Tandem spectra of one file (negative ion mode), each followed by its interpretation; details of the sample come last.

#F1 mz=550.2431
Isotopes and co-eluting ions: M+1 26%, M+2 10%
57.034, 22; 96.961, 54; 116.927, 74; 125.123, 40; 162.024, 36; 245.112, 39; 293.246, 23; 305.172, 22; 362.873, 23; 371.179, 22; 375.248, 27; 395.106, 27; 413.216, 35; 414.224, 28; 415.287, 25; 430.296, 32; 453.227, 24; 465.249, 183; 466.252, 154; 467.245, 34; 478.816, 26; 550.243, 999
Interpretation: C26H41NNaO8S-; most likely C26H43NO8S as [M+Na-2H]-. No structure assigned. Likely class: Steroids and steroid derivatives. This ion alone may not settle the call. tR 7.1 min. Collision energy 15.

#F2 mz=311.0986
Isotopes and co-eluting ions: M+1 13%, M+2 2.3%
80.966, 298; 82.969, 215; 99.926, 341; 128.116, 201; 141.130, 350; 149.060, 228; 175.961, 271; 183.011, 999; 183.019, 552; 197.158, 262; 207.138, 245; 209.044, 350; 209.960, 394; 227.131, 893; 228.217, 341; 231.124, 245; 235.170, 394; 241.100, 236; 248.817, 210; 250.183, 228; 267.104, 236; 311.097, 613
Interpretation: Best ion formula, uncertain: C12H21O7S-. The selected precursor is its M+2 isotope peak. tR 7.0 min. Collision energy 15.

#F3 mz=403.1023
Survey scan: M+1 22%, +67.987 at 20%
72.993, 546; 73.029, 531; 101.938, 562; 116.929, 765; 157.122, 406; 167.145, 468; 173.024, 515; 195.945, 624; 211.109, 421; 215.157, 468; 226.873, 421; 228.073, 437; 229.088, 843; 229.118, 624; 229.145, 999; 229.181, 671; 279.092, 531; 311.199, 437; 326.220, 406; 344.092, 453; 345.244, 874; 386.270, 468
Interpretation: Formula: undetermined. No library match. tR 6.7 min. Collision energy 15.

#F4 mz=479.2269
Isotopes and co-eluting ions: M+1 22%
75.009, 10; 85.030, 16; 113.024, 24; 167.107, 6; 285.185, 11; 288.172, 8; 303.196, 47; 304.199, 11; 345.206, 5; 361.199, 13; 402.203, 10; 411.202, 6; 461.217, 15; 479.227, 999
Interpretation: Precursor loses H2O to 461.217, C6H8O6 to 303.196. Best ion formula, uncertain: C25H35O9-. tR 6.6 min. Collision energy 15.
Candidates for C25H36O9 [M-H]-, with the chance of each: 11-Oxo-androsterone glucuronide, CC12CC(=O)C3C(CCC4CC(OC5OC(C(=O)O)C(O)C(O)C5O)CCC43C)C1CCC2=O: 0.20; CC12CCC(=O)C=C1CCC1C2C(OC2OC(C(=O)O)C(O)C(O)C2O)CC2(C)C(O)CCC12: 0.05; CC12C=CC(=O)CC1CCC1(O)C2CCC2(C)C(OC3OC(C(=O)O)C(O)C(O)C3O)CCC21: 0.04; none of these: 0.71

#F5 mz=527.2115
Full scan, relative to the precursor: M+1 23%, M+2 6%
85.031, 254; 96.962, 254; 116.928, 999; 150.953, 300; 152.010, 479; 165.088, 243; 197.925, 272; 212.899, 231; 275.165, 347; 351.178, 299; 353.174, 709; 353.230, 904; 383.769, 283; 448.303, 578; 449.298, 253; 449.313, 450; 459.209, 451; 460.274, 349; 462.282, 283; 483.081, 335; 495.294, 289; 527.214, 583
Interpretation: Precursor loses C6H8O6 to 351.178. Best ion formula, uncertain: C25H35O12-. This ion alone may not settle the call. Some main peaks are unassigned, so the spectrum may be mixed. tR 6.6 min. Collision energy 15.

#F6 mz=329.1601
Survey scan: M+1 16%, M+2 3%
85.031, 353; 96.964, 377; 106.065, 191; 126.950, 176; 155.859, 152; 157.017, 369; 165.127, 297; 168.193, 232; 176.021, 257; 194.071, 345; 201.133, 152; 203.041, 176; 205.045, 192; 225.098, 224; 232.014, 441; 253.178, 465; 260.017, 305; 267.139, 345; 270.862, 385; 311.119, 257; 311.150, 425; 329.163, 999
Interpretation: Precursor loses H2O to 311.150. Formula: undetermined. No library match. tR 6.8 min. Collision energy 15.

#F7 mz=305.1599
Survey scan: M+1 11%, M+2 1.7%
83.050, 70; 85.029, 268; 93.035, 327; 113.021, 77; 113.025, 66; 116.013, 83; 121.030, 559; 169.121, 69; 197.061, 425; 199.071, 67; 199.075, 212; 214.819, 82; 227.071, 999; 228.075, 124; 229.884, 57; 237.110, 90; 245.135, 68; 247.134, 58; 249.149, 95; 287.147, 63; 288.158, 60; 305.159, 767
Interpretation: Best ion formula, uncertain: C14H25O7-. This scan alone may not settle the call. tR 6.7 min. Collision energy 15.

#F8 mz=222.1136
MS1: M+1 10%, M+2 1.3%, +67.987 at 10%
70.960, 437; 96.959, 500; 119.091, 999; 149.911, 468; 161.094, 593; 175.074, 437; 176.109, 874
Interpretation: Precursor loses CH2O2 to 176.109. Best ion formula, uncertain: C12H16NO3-. This scan alone may not settle the call. Some main peaks are unassigned, so the spectrum may be mixed. tR 6.9 min. Collision energy 15.

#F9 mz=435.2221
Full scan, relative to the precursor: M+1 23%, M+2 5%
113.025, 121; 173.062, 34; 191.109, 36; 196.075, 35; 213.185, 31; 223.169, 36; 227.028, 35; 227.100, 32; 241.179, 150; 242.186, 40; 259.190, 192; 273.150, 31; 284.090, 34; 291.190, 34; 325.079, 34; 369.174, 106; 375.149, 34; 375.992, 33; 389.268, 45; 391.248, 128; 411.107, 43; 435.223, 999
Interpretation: Precursor loses C6H8O6 to 259.190. Formula: undetermined. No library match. tR 6.8 min. Collision energy 15.

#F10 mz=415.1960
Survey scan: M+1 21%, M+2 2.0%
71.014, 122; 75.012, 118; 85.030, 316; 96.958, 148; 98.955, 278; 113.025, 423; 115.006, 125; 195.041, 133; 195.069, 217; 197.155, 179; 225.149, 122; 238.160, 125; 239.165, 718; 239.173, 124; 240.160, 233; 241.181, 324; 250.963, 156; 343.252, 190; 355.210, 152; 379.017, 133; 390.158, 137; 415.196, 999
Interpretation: Precursor loses C6H8O6 to 239.165. Best ion formula, uncertain: C20H31O9-. This scan alone may not settle the call. tR 6.7 min. Collision energy 15.

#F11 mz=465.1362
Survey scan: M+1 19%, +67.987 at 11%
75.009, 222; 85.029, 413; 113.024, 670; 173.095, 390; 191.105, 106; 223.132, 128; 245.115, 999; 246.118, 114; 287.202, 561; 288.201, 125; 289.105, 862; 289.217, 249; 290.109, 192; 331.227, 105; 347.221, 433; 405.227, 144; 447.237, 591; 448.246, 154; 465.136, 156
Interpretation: Precursor loses C6H8O6 to 289.105. Best ion formula, uncertain: C20H26NaO11-. This ion alone may not settle the call. tR 7.1 min. Collision energy 15.

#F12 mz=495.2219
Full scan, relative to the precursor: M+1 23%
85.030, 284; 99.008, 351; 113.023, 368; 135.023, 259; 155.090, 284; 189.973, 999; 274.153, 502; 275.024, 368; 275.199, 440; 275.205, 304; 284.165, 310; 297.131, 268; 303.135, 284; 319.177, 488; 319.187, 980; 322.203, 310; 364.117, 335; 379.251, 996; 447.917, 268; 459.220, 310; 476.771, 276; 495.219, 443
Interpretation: Composition C25H35O10-; not identified further. This scan alone may not settle the call. Some main peaks are unassigned, so the spectrum may be mixed. tR 7.0 min. Collision energy 15.

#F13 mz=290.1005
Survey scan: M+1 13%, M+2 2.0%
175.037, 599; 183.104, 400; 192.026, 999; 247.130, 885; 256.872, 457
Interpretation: Best ion formula, uncertain: C13H17NNaO5-. This ion alone may not settle the call. tR 6.9 min. Collision energy 15.

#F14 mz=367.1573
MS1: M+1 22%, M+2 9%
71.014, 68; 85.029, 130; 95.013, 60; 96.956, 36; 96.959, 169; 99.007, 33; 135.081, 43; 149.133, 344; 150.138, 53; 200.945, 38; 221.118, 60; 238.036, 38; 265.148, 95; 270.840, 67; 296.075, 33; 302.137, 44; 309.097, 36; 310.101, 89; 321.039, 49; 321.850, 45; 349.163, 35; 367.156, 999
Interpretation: [M-H]- of C19H28O5S; best candidate, uncertain: dehydroepiandrosterone sulfate, CC12CCC3C(CC=C4CC(OS(=O)(=O)O)CCC43C)C1CCC2=O. This scan alone may not settle the call. tR 7.0 min. Collision energy 15.
Candidates for C19H28O5S [M-H]-, with the chance of each: dehydroepiandrosterone sulfate, CC12CCC3C(CC=C4CC(OS(=O)(=O)O)CCC43C)C1CCC2=O: 0.52; CC1CC2C(CC=C3CC(OS(=O)(=O)O)CCC32C)C2CCC(=O)C12: 0.09; none of these: 0.39

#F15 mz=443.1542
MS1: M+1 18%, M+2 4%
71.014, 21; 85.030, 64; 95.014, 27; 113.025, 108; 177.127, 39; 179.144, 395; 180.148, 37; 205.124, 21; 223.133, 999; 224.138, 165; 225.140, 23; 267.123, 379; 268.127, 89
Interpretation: Precursor loses C6H8O6 to 267.123. Best ion formula, uncertain: C20H27O11-. tR 7.1 min. Collision energy 15.
Candidates for C20H28O11 [M-H]-, with the chance of each: CC12CCC(C(=O)OC3OC(C(=O)O)C(O)C(O)C3O)C(CCC(=O)O)C1CCC2=O: 0.38; none of these: 0.62

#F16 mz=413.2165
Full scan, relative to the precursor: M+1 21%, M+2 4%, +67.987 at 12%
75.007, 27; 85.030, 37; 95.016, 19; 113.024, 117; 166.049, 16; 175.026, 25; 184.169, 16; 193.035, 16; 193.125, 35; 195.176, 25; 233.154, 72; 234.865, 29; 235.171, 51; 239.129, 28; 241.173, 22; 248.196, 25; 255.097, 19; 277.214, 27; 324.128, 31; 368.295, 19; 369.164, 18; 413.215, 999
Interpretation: Precursor loses C6H12O6 to 233.154. Best ion formula, uncertain: C21H33O8-. tR 7.1 min. Collision energy 15.

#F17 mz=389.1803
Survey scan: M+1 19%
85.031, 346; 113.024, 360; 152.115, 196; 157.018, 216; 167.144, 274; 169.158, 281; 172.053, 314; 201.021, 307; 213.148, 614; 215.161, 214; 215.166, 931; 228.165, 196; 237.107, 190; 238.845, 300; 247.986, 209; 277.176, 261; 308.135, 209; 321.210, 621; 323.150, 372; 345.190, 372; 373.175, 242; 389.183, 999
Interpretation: Precursor loses CO2 to 345.190, C6H8O6 to 213.148. Best ion formula, uncertain: C18H29O9-. This ion alone may not settle the call. tR 6.6 min. Collision energy 15.

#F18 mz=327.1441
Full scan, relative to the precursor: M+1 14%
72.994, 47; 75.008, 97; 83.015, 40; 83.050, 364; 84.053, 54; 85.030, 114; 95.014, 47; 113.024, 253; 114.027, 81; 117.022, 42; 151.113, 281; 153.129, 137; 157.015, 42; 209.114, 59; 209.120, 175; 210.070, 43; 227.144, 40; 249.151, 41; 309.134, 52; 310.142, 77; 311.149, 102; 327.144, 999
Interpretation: Precursor loses H2O to 309.134, C6H8O6 to 151.113. Best ion formula, uncertain: C16H23O7-. tR 6.6 min. Collision energy 15.

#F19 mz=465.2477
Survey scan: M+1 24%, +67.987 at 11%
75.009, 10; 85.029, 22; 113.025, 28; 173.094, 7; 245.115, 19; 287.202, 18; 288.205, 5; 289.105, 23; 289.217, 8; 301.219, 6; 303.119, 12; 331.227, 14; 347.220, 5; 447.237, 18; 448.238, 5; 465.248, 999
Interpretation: Precursor loses H2O to 447.237, C6H8O6 to 289.217. [M-H]- of C25H38O8; a weak lead is Androsterone glucuronide, CC12CCC3C(CCC4CC(OC5OC(C(=O)O)C(O)C(O)C5O)CCC43C)C1CCC2=O or something close to it. Likely class: Steroids and steroid derivatives. tR 7.1 min. Collision energy 15.
Candidates for C25H38O8 [M-H]-, with the chance of each: Androsterone glucuronide, CC12CCC3C(CCC4CC(OC5OC(C(=O)O)C(O)C(O)C5O)CCC43C)C1CCC2=O: 0.55; 5alpha-dihydrotestosterone 17-O-(beta-glucuronate), CC12CCC(=O)CC1CCC1C2CCC2(C)C(OC3OC(C(=O)O)C(O)C(O)C3O)CCC12: 0.23; CC12CCCC1C1C(=O)CC3CC(OC4OC(C(=O)O)C(O)C(O)C4O)CCC3(C)C1CC2: 0.04; none of these: 0.18

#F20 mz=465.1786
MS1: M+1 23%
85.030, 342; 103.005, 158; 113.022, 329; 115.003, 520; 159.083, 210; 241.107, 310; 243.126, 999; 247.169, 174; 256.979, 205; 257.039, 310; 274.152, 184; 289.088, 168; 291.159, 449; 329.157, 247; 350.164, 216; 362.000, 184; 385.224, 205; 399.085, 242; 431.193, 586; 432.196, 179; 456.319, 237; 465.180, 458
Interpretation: Precursor loses H2S to 431.193, SO3 to 385.224. Formula: undetermined. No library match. tR 6.8 min. Collision energy 15.

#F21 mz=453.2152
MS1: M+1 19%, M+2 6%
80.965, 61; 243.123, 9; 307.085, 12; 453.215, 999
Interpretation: Best ion formula, uncertain: C20H37O9S-. tR 6.7 min. Collision energy 15.

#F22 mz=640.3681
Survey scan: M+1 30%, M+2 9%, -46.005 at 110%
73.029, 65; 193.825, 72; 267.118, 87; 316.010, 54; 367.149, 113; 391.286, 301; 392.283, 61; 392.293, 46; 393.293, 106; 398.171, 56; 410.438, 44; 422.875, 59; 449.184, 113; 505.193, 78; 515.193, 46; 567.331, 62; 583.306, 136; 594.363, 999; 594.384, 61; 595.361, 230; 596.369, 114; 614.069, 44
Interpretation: Precursor loses CH2O2 to 594.363. Composition C33H54NO11-; not identified further. Likely class: Steroids and steroid derivatives. This scan alone may not settle the call. tR 6.8 min. Collision energy 15.

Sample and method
Instrument: Waters SYNAPT G2-S
